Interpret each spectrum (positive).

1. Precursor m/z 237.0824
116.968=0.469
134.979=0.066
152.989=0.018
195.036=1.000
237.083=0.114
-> Reads as calcium adduct ion (CaC8H21O3S+). Confidence 0.93. RT 46.2 min.

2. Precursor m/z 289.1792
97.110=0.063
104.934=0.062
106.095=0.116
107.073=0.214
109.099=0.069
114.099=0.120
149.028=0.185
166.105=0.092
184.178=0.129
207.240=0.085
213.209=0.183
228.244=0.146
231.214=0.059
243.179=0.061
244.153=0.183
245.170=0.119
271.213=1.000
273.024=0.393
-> Best ion formula, uncertain: C18H25O3+. This scan alone may not settle the call. Much of the strong signal is not assigned to this ion. RT 46.1 min.

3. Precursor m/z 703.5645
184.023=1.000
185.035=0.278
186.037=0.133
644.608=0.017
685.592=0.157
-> Best ion formula, uncertain: C39H78N2O6P+. The selected precursor is its M+2 isotope peak. RT 46.0 min.

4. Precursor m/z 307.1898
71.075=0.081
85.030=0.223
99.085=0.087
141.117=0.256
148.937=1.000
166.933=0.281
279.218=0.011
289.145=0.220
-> Best ion formula, uncertain: C18H27O4+. This scan alone may not settle the call. Much of the strong signal is not assigned to this ion. RT 46.2 min.

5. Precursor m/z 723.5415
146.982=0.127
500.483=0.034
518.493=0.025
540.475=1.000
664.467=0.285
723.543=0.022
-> Tentatively the lipid SM 34:2;O2 (C39H77N2O6P, [M+Na]+). Confidence 0.54. RT 46.0 min.
Peaks:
  m/z 723.543 C39H77N2NaO6P+ (precursor)
  m/z 664.467 C36H68NNaO6P+ (loss of C3H9N)
  m/z 540.475 C34H63NNaO2+
  m/z 146.982 C2H5NaO4P+

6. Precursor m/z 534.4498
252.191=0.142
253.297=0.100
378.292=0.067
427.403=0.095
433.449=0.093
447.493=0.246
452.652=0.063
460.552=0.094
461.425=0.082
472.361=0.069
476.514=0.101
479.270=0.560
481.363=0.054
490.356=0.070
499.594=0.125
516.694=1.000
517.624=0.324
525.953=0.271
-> Best ion formula, uncertain: C33H60NO4+. This scan alone may not settle the call. Much of the strong signal is not assigned to this ion. RT 46.1 min.

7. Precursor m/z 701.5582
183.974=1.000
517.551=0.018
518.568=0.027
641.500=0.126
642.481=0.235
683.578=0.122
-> Best ion formula, uncertain: C39H78N2O6P+. This scan alone may not settle the call. RT 45.8 min.

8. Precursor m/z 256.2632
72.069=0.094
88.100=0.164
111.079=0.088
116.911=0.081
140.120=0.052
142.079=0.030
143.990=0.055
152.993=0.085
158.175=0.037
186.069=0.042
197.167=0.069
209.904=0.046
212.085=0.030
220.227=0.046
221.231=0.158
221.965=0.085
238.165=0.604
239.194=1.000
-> Best ion formula, uncertain: C16H34NO+. This scan alone may not settle the call. Much of the strong signal is not assigned to this ion. RT 46.1 min.

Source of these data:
Organism: Homo sapiens
MS platform: LTQ Orbitrap Velos
Study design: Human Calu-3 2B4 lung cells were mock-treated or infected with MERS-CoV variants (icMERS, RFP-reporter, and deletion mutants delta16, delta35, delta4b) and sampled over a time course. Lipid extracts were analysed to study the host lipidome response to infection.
This injection: treatment: icMERS-CoV infection; method: lipidomics, positive mode; time: 3 hours; material: Calu-3 2B4 cells
Title: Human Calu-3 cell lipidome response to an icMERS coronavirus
